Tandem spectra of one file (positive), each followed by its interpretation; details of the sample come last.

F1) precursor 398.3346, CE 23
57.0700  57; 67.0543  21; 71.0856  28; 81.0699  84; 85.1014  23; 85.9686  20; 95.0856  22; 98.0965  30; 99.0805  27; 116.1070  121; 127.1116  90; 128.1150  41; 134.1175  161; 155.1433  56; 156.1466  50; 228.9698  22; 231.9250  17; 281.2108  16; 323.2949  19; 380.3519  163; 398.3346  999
The ion is C24H45O4+. What was isolated is the M+1 isotope of that ion. Elutes at 646 s.

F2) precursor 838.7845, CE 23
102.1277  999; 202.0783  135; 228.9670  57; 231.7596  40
Ion formula probably C52H104NO6+. (p = 0.85). Elutes at 647 s.

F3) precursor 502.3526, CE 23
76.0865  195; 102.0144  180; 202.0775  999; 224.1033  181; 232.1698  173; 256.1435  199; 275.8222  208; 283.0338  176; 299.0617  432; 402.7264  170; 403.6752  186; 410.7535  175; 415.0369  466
Likely siloxane background ion. This scan alone may not settle the call. (p = 0.93). Elutes at 648 s.

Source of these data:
Sample origin: Homo sapiens
Acquired on: Thermo Orbitrap Exploris 240
This injection: strain: HFF-hTERT fibroblasts; time: 24 hours post infection; material: cultured fibroblast cells; treatment: mock infection; infection status: Uninfected
Dataset: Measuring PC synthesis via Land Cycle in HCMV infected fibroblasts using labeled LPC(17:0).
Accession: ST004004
